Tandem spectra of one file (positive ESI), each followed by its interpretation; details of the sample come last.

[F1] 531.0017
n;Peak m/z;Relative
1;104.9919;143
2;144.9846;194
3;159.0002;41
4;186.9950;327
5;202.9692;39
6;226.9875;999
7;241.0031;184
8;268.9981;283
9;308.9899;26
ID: Reads as inorganic or metal-containing ion. A better scan would help confirm this. Confidence 0.72. tR 163 s.

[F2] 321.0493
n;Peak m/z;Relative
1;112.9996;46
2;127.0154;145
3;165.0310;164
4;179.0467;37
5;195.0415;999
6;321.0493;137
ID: Tentative formulas, best first: C8H19O9P2+, score 0.68. If right, neutral C8H18O9P2, [M+H]+. Under C8H19O9P2+: assigned ions: 195.0415 C6H12O5P+, 165.0310 C5H10O4P+, 127.0154 C2H8O4P+, 112.9996 CH6O4P+. tR 165 s.

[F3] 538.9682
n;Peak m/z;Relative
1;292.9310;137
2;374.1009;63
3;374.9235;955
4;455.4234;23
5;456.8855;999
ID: Reads as inorganic or metal-containing ion. Confidence 0.65. tR 166 s.

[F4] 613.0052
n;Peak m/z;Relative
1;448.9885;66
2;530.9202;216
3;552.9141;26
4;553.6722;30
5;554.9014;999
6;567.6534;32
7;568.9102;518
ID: Reads as inorganic or metal-containing ion. Confidence 0.65. tR 167 s.

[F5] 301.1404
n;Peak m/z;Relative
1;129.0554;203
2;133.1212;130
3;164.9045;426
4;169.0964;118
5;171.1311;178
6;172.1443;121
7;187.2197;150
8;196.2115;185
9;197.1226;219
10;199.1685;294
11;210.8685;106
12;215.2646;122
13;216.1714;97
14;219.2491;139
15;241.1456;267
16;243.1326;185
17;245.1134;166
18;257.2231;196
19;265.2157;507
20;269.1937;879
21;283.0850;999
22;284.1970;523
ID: Ion formula probably C16H22NaO4+. A better scan would help confirm this. tR 174 s.

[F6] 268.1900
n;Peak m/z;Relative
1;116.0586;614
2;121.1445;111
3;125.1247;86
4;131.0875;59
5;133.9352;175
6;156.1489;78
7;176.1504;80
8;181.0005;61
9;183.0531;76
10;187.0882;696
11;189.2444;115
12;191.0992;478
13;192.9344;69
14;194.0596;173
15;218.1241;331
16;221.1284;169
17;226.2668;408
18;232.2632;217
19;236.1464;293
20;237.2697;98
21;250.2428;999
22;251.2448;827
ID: Ion formula probably C15H26NO3+. Some main peaks are unassigned, so the spectrum may be mixed. tR 176 s.

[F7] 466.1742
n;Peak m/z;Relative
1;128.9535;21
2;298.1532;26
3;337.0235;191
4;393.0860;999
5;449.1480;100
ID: Tentative formulas, best first: C28H24N3O4+, score 0.76. Under C28H24N3O4+: main product ions: 449.1480 C28H21N2O4+, 393.0860 C24H13N2O4+. tR 183 s.

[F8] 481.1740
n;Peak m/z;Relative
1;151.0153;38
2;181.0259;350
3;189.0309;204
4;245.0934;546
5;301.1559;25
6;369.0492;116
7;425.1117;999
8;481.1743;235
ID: Tentative formulas, best first: C20H35O9P2+, score 0.18. Precursor loses C4H8 to 425.1117. tR 184 s.

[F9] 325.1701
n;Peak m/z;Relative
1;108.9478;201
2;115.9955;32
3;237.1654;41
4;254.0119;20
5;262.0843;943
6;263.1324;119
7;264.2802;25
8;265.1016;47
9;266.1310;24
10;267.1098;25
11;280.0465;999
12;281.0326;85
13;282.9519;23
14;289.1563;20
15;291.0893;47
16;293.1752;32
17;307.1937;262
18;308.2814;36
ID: Ion formula C20H22FN2O+; adduct and structure open. A better scan would help confirm this. Some main peaks are unassigned, so the spectrum may be mixed. tR 192 s.

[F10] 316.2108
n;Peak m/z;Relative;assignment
1;102.0910;59;C5H12NO+
2;123.1167;21;C9H15+ loss of C7H15NO5
3;159.0650;23;C7H11O4+ loss of C9H19NO
4;176.0914;113;C7H14NO4+ loss of C9H16O
5;184.1695;10;
6;216.1227;363;C10H18NO4+ loss of C6H12O
7;260.1491;18;C12H22NO5+ loss of C4H8
8;316.2112;999;C16H30NO5+ precursor
ID: [M+H]+ of C16H29NO5; best candidate, uncertain: COC(=O)CCC(=O)OCCN1C(C)(C)CC(O)CC1(C)C. Confidence 0.64. tR 192 s.
Chance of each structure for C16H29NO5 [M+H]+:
- COC(=O)CCC(=O)OCCN1C(C)(C)CC(O)CC1(C)C, p=0.64
- C=C(CC(=O)OC)OOCCN1C(C)(C)CC(O)CC1(C)C, p=0.06
- COC(=O)CCC(=O)OCCN1C(C)(C)CCC(O)C1(C)C, p=0.03
- other, p=0.27

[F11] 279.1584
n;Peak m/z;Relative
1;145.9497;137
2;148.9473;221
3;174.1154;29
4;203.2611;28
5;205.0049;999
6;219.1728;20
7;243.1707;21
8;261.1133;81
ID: Ion formula C16H23O4+; adduct and structure open. A better scan would help confirm this. Some main peaks are unassigned, so the spectrum may be mixed. tR 194 s.

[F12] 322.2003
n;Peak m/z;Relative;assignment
1;107.0494;31;
2;127.0152;60;
3;133.0646;55;C9H9O+ loss of C9H19NO3
4;186.9116;118;
5;195.0411;176;
6;196.0448;353;
7;201.1273;173;C14H17O+ loss of C4H11NO3
8;220.8872;41;
9;246.1846;999;C16H24NO+ loss of C2H4O3
10;248.2785;34;
11;262.8982;96;
12;280.8887;50;
13;289.3058;26;
14;289.7070;36;
15;290.1284;329;
16;291.1299;43;
17;298.0740;33;
18;298.8942;86;
19;304.8378;36;
20;322.1975;193;C18H28NO4+ precursor
ID: Ion formula C18H28NO4+; adduct and structure open. A better scan would help confirm this. Confidence 0.97. tR 203 s.

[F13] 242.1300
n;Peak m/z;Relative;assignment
1;168.0574;999;C9H11ClN+ loss of C4H10O
2;186.0680;640;C9H13ClNO+ (piece *NC(C)C(O)c1cccc(Cl)c1)
3;242.1307;520;C13H21ClNO+ precursor
ID: Likely threo-Dihydrobupropion, CC(NC(C)(C)C)C(O)c1cccc(Cl)c1 (C13H20ClNO, [M+H]+). Confidence 0.74. tR 205 s.
Chance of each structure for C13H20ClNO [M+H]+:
- threo-Dihydrobupropion, CC(NC(C)(C)C)C(O)c1cccc(Cl)c1, p=0.74
- 2-[tert-butyl(methyl)amino]-1-(2-chlorophenyl)ethanol, CN(CC(O)c1ccccc1Cl)C(C)(C)C (in silico), p=0.03
- other, p=0.23

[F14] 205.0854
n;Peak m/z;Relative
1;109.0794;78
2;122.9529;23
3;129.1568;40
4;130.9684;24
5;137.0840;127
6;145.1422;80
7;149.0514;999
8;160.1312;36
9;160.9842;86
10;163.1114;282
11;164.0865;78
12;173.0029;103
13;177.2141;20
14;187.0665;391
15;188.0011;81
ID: Ion formula probably C12H13O3+. A better scan would help confirm this. Some main peaks are unassigned, so the spectrum may be mixed. tR 208 s.

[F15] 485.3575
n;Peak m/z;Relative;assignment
1;102.0076;51;
2;128.0168;23;
3;184.0813;999;C5H14NO6+
4;185.0339;22;
5;302.1456;265;C13H22N2O6+•
6;385.2314;264;C19H33N2O6+ loss of C7H16
7;467.1633;22;
ID: Likely formula C26H48N2O6 ([M+H]+, ion C26H49N2O6+). A better scan would help confirm this. Confidence 0.83. tR 211 s.
Chance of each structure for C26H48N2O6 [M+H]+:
- CC1(C)CC(OC(=O)CCC(=O)OC2CC(C)(C)N(CCO)C(C)(C)C2)CC(C)(C)N1CCO, p=0.18
- CC1(C)CC(O)CC(C)(C)N1CCOC(=O)CCC(=O)OCCN1C(C)(C)CC(O)CC1(C)C (in silico), p=0.07
- CCON1C(C)(C)CC(OC(=O)CCC(=O)OC2CC(C)(C)N(OCC)C(C)(C)C2)CC1(C)C, p=0.05
- CC(O)N1C(C)(C)CC(OC(=O)CCC(=O)OC2CC(C)(C)N(C(C)O)C(C)(C)C2)CC1(C)C, p=0.04
- other, p=0.66

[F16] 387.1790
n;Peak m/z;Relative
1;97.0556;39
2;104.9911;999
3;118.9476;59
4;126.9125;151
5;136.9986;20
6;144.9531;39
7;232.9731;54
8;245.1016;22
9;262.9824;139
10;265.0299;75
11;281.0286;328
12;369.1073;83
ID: Ion formula probably C22H27O6+. A better scan would help confirm this. Some main peaks are unassigned, so the spectrum may be mixed. tR 216 s.

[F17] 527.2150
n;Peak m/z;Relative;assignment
1;101.0593;39;
2;127.0153;623;C2H8O4P+
3;179.0466;108;C6H12O4P+
4;189.0309;198;C7H10O4P+
5;197.0570;178;C6H14O5P+
6;227.0676;999;C7H16O6P+
7;241.0622;227;C11H14O4P+
8;245.0934;516;C11H18O4P+
9;301.1559;35;
10;345.1455;28;
11;401.2081;914;C20H34O6P+ loss of C2H7O4P
12;527.2150;45;C22H41O10P2+ precursor
ID: Likely formula C22H40O10P2 ([M+H]+, ion C22H41O10P2+). Confidence 0.81. tR 223 s.
Chance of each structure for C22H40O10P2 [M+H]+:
- COP(=O)(OC)OCC(CO)(CO)COP(=O)(OC)Oc1ccc(C(C)(C)C)cc1C(C)(C)C (in silico), p=0.14
- other, p=0.86

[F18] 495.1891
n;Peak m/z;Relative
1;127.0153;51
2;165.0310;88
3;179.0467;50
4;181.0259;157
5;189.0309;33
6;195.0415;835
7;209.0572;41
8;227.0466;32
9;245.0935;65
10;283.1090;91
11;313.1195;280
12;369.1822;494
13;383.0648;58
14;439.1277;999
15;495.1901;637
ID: Tentative formulas, best first: C21H37O9P2+, score 0.85. If right, neutral C21H36O9P2, [M+H]+. Under C21H37O9P2+: fragments: 439.1277 C17H29O9P2+, 383.0648 C13H21O9P2+, 369.1822 C19H30O5P+, 313.1195 C15H22O5P+, 283.1090 C14H20O4P+, 245.0935 C11H18O4P+, 209.0572 C7H14O5P+, 195.0415 C6H12O5P+, 181.0259 C5H10O5P+, 179.0467 C6H12O4P+, 165.0310 C5H10O4P+, 127.0153 C2H8O4P+. Precursor loses C4H8 to 439.1277. tR 225 s.

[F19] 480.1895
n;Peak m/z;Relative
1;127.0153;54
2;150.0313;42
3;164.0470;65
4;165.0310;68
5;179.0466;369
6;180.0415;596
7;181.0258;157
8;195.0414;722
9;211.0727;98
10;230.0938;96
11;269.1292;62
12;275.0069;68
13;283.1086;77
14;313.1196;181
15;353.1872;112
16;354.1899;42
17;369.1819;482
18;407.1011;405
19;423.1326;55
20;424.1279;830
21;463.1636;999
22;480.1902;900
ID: Tentative formulas, best first: C20H36NO8P2+, score 0.36. Precursor loses NH3 to 463.1636, C4H8 to 424.1279. tR 233 s.

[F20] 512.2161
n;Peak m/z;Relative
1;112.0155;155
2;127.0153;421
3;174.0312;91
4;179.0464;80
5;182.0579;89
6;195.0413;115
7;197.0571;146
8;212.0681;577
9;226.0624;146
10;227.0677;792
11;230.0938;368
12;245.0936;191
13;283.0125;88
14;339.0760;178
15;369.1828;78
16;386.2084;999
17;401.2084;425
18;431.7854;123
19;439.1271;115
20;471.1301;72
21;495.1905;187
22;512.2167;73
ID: Tentative formulas, best first: C21H40NO9P2+, score 0.85. Under C21H40NO9P2+: main product ions: 495.1905 C21H37O9P2+, 439.1271 C17H29O9P2+, 401.2084 C20H34O6P+, 386.2084 C19H33NO5P+, 369.1828 C19H30O5P+, 339.0760 C12H21O7P2+, 283.0125 C8H13O7P2+, 245.0936 C11H18O4P+, 230.0938 C10H17NO3P+, 227.0677 C7H16O6P+, 226.0624 C10H13NO3P+, 212.0681 C6H15NO5P+, 197.0571 C6H14O5P+, 195.0413 C6H12O5P+, 182.0579 C5H13NO4P+, 179.0464 C6H12O4P+, 174.0312 C6H9NO3P+, 127.0153 C2H8O4P+. Precursor loses NH3 to 495.1905. tR 237 s.

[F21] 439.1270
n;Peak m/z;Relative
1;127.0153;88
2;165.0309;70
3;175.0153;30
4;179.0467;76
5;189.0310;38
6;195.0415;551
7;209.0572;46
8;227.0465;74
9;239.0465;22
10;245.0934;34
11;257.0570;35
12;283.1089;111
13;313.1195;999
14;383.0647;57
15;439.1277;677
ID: Tentative formulas, best first: C17H29O9P2+, score 0.49; C22H25NaO6P+, score 0.22. tR 250 s.

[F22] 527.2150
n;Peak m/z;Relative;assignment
1;101.0594;45;C5H9O2+
2;127.0153;661;C2H8O4P+
3;179.0466;118;C6H12O4P+
4;189.0309;196;C7H10O4P+
5;197.0571;181;C6H14O5P+
6;227.0677;999;C7H16O6P+
7;241.0623;239;C11H14O4P+
8;245.0934;519;C11H18O4P+
9;301.1556;40;
10;345.1449;29;
11;401.2083;900;C20H34O6P+ loss of C2H7O4P
12;527.2160;34;C22H41O10P2+ precursor
ID: Likely formula C22H40O10P2 ([M+H]+, ion C22H41O10P2+). Confidence 0.81. tR 252 s.
Chance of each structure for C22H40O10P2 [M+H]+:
- COP(=O)(OC)OCC(CO)(CO)COP(=O)(OC)Oc1ccc(C(C)(C)C)cc1C(C)(C)C (in silico), p=0.14
- other, p=0.86

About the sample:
Instrument: LTQ Velos ETD
Run type: pooled QC
Method: LC-MS/MS lipidomics, positive mode
Dataset: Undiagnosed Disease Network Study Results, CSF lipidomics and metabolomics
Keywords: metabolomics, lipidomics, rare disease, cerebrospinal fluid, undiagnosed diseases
